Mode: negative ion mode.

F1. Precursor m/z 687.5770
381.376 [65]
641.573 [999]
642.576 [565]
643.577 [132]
Reads as inorganic or metal-containing ion. Confidence 0.80. RT 660 s.

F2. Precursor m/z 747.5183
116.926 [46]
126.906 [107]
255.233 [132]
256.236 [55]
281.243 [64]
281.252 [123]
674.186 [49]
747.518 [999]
Tentative composition C40H76O10P-. A better scan would help confirm this. RT 671 s.

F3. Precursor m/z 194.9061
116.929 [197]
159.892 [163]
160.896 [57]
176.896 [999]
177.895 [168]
Reads as inorganic or metal-containing ion. Confidence 0.80. RT 715 s.

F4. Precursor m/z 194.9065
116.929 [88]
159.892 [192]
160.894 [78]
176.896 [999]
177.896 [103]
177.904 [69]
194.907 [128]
Reads as inorganic or metal-containing ion. Confidence 0.80. RT 719 s.

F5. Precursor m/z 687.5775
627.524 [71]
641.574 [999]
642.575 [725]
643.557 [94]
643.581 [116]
Reads as inorganic or metal-containing ion. Confidence 0.80. RT 651 s.

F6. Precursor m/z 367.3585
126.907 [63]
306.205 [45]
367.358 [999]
Tentative composition C24H47O2-. RT 645 s.

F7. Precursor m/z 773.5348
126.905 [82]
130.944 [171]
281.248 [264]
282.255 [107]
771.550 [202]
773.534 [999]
Ion C42H78O10P-, likely [M-H]- of C42H79O10P; structure open. RT 677 s.

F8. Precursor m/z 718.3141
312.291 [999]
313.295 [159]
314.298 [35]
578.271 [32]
Unassigned. RT 673 s.

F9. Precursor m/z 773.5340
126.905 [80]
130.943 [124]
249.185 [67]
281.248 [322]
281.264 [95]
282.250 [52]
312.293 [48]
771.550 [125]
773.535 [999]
Ion C42H78O10P-, likely [M-H]- of C42H79O10P; structure open. RT 671 s.

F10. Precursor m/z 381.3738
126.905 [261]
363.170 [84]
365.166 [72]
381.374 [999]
Tentative composition C25H49O2-. RT 666 s.

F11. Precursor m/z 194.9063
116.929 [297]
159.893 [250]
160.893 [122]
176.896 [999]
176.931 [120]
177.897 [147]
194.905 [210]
Reads as inorganic or metal-containing ion. Confidence 0.80. RT 712 s.

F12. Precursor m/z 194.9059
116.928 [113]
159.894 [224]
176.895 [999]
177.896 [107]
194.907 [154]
Reads as inorganic or metal-containing ion. Confidence 0.80. RT 717 s.

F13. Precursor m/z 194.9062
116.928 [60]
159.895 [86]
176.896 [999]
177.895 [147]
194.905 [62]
Reads as inorganic or metal-containing ion. Confidence 0.80. RT 713 s.

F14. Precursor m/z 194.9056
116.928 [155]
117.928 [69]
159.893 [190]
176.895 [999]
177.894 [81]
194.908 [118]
Reads as inorganic or metal-containing ion. Confidence 0.80. RT 718 s.

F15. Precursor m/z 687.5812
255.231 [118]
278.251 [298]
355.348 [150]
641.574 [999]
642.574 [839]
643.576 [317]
Reads as inorganic or metal-containing ion. Confidence 0.80. RT 662 s.

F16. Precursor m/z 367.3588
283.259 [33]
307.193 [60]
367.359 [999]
Tentative composition C24H47O2-. A better scan would help confirm this. RT 647 s.

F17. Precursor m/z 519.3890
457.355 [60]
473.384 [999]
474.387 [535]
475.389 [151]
Tentative composition C28H55O8-. Confidence 0.72. RT 660 s.
Peak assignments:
  m/z 473.384 C27H53O6- loss of CH2O2
  m/z 457.355 C26H49O6- loss of C2H6O2

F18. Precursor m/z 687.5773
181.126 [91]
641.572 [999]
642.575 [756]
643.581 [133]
Reads as inorganic or metal-containing ion. Confidence 0.80. RT 664 s.

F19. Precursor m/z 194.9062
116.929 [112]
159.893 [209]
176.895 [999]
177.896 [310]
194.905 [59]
Reads as inorganic or metal-containing ion. Confidence 0.80. RT 724 s.

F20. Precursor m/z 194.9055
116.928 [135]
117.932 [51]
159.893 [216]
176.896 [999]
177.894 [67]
Reads as inorganic or metal-containing ion. Confidence 0.80. RT 720 s.

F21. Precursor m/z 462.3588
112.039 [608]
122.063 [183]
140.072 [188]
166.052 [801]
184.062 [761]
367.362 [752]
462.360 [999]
Tentative composition C28H48NO4-. Confidence 0.57. RT 660 s.
Peak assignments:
  m/z 462.360 precursor
  m/z 184.062 C8H10NO4-
  m/z 166.052 C8H8NO3-
  m/z 140.072 C7H10NO2-

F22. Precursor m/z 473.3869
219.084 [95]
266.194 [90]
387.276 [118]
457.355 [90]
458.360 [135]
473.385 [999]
Tentative composition C27H53O6-. Another ion of the same compound would help confirm this. Confidence 0.66. RT 650 s.
Peak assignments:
  m/z 473.385 precursor
  m/z 457.355 C26H49O6- loss of CH4
  m/z 387.276 C21H39O6- loss of C6H14

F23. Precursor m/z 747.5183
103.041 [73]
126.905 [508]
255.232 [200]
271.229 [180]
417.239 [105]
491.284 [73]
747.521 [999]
Tentative composition C40H76O10P-. A better scan would help confirm this. RT 668 s.

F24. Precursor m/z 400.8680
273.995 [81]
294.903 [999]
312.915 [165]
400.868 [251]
Reads as inorganic or metal-containing ion. A better scan would help confirm this. Confidence 0.78. RT 722 s.

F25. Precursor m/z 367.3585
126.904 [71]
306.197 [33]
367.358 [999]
Tentative composition C24H47O2-. RT 651 s.

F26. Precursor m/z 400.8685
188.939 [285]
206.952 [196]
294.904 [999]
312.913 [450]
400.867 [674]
Reads as inorganic or metal-containing ion. Confidence 0.80. RT 724 s.

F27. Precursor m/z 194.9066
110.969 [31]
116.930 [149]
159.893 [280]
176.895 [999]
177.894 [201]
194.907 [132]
Reads as inorganic or metal-containing ion. Confidence 0.80. RT 725 s.

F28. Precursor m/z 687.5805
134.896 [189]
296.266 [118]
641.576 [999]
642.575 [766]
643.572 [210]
Reads as inorganic or metal-containing ion. Confidence 0.80. RT 644 s.

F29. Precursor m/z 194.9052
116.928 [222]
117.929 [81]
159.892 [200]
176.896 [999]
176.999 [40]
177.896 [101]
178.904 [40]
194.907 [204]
Reads as inorganic or metal-containing ion. Confidence 0.80. RT 721 s.

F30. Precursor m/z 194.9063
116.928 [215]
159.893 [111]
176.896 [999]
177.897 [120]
Reads as inorganic or metal-containing ion. Confidence 0.80. RT 714 s.

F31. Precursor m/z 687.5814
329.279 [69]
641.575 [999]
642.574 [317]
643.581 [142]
Reads as inorganic or metal-containing ion. Confidence 0.80. RT 650 s.

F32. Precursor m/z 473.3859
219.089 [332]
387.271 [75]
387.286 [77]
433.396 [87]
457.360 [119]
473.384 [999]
Ion formula C27H53O6-; adduct and structure open. A better scan would help confirm this. RT 644 s.

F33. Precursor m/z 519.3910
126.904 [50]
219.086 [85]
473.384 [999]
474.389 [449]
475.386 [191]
Tentative composition C28H55O8-. A better scan would help confirm this. Confidence 0.84. RT 648 s.
Peak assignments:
  m/z 473.384 C27H53O6- loss of CH2O2

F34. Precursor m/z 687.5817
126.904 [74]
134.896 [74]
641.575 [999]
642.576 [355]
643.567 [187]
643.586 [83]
Reads as inorganic or metal-containing ion. Confidence 0.80. RT 646 s.

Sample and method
Sample origin: Asparagopsis taxiformis
Instrument: Bruker timsTOF
This injection: time: Summer; sampling year: 2021; extract: crude extract; material: gametophyte thalli; month: 8
Project: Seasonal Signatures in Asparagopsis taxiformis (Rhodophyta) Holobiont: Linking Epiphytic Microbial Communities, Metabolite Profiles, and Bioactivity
